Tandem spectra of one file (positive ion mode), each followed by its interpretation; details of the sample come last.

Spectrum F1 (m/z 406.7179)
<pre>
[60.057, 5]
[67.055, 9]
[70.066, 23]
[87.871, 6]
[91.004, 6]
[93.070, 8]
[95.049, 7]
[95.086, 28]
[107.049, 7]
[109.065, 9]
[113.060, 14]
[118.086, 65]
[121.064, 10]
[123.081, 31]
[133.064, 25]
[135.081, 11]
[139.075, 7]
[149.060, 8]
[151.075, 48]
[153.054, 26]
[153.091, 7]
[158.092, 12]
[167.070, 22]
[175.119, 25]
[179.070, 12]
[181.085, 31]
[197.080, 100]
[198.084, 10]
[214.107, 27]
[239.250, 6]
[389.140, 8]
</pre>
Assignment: Fragments with one fitting formula: 158.092 C6H12N3O2+, 123.081 C8H11O+, 118.086 C5H12NO2+, 113.060 C6H9O2+, 109.065 C7H9O+, 95.086 C7H11+, 95.049 C6H7O+, 93.070 C7H9+, 70.066 C4H8N+, 67.055 C5H7+. Commonly read as 70.066 (proline immonium), though other structures fit. RT = 10.1 min

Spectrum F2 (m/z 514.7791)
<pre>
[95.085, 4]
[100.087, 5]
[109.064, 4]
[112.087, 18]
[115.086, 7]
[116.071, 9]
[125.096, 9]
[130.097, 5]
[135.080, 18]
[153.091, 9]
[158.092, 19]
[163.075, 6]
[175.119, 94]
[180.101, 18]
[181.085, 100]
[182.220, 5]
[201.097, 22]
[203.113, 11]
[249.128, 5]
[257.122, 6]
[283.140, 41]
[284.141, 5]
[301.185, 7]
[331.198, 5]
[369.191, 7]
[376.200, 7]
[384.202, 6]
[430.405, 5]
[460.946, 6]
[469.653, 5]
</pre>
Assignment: Fragments with one fitting formula: 130.097 C5H12N3O+, 116.071 C5H10NO2+, 112.087 C5H10N3+. RT = 10.1 min

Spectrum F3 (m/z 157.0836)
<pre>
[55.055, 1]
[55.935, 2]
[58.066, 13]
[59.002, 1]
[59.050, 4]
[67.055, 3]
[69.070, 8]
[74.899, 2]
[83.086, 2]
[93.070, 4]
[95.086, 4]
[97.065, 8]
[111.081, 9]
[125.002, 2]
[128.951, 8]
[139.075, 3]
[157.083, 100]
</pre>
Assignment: Losses from the precursor: H2O to 139.075. Fragments with one fitting formula: 59.050 C3H7O+. RT = 10.1 min

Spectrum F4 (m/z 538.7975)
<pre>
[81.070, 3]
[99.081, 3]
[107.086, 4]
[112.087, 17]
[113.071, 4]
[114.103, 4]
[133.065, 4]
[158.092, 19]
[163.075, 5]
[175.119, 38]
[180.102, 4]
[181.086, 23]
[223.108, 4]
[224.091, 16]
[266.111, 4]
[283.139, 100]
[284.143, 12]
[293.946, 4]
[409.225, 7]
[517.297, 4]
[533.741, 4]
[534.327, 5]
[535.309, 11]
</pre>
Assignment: Fragments with one fitting formula: 158.092 C6H12N3O2+, 112.087 C5H10N3+. RT = 10.1 min

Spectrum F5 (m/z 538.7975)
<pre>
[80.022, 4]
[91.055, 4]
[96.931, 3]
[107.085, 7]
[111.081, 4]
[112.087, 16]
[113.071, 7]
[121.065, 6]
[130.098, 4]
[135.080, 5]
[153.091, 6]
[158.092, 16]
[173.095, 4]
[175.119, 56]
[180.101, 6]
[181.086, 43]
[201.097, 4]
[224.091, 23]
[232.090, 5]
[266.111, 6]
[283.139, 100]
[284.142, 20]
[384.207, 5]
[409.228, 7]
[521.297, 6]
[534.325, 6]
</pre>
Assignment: Fragments with one fitting formula: 121.065 C8H9O+, 113.071 C5H9N2O+, 112.087 C5H10N3+, 107.085 C8H11+. RT = 10.1 min

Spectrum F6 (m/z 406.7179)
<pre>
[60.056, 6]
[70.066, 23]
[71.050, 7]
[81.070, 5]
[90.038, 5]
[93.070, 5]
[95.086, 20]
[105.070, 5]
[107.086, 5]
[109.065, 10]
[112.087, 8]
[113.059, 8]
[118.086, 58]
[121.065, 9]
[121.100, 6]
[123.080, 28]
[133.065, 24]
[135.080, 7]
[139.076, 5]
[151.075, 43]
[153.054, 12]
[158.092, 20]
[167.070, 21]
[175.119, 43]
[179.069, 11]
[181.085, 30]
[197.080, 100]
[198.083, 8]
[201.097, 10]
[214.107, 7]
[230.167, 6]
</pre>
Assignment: Fragments with one fitting formula: 118.086 C5H12NO2+, 112.087 C5H10N3+, 107.086 C8H11+, 105.070 C8H9+, 95.086 C7H11+, 93.070 C7H9+, 81.070 C6H9+, 71.050 C4H7O+, 70.066 C4H8N+. Commonly read as 70.066 (proline immonium), though other structures fit. RT = 10.1 min

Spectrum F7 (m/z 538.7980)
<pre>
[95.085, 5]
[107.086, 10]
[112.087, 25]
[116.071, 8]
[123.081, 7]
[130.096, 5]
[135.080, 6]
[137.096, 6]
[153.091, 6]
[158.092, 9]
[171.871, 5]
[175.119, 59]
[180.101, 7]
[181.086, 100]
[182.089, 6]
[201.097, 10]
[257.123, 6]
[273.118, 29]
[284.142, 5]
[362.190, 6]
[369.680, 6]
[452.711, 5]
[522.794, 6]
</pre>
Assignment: Fragments with one fitting formula: 137.096 C9H13O+, 123.081 C8H11O+, 116.071 C5H10NO2+, 112.087 C5H10N3+, 107.086 C8H11+, 95.085 C7H11+. RT = 10.1 min

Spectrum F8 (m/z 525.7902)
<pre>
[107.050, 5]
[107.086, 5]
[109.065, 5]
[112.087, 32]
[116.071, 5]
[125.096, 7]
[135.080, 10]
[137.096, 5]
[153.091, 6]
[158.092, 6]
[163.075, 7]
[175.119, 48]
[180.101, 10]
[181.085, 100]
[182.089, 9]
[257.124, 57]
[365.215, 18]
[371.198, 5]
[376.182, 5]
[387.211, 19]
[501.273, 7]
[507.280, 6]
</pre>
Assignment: Fragments with one fitting formula: 158.092 C6H12N3O2+, 107.086 C8H11+. RT = 10.1 min

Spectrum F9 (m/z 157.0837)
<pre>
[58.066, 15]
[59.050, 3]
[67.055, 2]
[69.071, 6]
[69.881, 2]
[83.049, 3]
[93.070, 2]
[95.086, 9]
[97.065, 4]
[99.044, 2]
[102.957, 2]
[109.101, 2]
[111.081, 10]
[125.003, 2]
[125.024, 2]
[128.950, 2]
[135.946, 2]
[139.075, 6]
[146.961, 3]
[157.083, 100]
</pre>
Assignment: Fragments with one fitting formula: 99.044 C5H7O2+, 83.049 C5H7O+, 59.050 C3H7O+. RT = 10.1 min

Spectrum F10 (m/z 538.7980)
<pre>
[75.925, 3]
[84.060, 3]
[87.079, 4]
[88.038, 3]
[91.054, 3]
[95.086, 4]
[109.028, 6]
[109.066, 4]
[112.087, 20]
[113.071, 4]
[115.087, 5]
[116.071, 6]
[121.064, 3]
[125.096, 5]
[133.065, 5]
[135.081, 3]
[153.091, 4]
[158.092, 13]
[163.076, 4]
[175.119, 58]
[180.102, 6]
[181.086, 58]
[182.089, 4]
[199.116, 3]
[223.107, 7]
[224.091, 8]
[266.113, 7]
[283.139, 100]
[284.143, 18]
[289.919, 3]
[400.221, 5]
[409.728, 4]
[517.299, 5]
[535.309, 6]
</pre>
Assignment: Fragments with one fitting formula: 158.092 C6H12N3O2+, 116.071 C5H10NO2+, 115.087 C5H11N2O+, 112.087 C5H10N3+. RT = 10.1 min

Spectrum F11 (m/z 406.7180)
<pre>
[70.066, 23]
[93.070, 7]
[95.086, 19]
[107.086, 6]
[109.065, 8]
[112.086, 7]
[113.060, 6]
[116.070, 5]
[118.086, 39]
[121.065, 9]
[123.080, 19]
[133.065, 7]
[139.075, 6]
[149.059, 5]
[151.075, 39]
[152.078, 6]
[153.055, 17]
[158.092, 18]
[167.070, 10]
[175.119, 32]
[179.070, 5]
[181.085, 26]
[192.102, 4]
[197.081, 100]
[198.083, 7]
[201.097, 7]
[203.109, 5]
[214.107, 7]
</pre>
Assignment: Fragments with one fitting formula: 158.092 C6H12N3O2+, 118.086 C5H12NO2+, 116.070 C5H10NO2+, 109.065 C7H9O+, 107.086 C8H11+, 95.086 C7H11+, 93.070 C7H9+, 70.066 C4H8N+. Commonly read as 70.066 (proline immonium), though other structures fit. RT = 10.1 min

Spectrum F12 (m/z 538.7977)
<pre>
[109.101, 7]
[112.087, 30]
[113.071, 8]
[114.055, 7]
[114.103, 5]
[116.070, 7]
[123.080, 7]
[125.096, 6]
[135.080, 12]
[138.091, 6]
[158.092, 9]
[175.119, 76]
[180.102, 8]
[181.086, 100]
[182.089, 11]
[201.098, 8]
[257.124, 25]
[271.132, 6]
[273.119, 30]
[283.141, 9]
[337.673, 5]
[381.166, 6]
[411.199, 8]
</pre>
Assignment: Fragments with one fitting formula: 125.096 C8H13O+, 116.070 C5H10NO2+, 114.103 C5H12N3+, 114.055 C5H8NO2+, 113.071 C5H9N2O+, 112.087 C5H10N3+, 109.101 C8H13+. RT = 10.2 min

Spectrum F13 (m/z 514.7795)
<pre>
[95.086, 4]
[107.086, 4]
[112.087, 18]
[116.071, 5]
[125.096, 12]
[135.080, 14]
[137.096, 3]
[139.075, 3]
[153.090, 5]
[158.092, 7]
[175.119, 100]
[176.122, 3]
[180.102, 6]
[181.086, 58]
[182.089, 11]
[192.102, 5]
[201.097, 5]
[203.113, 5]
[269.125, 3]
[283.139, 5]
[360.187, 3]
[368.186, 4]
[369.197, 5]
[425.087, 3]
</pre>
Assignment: Fragments with one fitting formula: 158.092 C6H12N3O2+, 112.087 C5H10N3+. RT = 10.2 min

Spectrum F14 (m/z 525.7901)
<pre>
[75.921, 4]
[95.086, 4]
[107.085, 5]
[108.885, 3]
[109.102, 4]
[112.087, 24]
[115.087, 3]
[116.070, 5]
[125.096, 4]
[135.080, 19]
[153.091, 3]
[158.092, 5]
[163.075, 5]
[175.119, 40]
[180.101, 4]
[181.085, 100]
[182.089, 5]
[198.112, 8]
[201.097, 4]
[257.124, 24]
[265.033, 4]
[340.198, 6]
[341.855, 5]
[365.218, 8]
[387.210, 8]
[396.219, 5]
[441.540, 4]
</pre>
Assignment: Fragments with one fitting formula: 112.087 C5H10N3+, 107.085 C8H11+. RT = 10.2 min

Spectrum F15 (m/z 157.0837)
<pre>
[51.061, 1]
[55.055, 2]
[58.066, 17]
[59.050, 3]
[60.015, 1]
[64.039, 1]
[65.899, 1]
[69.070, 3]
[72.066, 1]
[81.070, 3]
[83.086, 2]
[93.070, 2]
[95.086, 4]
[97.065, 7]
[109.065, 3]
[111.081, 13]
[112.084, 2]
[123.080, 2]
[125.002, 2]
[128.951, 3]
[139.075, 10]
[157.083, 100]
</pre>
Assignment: Fragments with one fitting formula: 59.050 C3H7O+. RT = 10.2 min

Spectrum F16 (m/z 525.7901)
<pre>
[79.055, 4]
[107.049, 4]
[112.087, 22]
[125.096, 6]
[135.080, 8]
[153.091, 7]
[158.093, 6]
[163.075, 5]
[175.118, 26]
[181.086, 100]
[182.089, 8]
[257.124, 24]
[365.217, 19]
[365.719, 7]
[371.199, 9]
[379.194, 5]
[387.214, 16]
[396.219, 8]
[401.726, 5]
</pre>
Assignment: Fragments with one fitting formula: 158.093 C6H12N3O2+, 112.087 C5H10N3+. RT = 10.2 min

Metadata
Mass spectrometer: Q Exactive
Preparation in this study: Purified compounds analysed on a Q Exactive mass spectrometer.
Sample: method: Q Exactive; run type: standard
Dataset: Theonella swinhoei standards
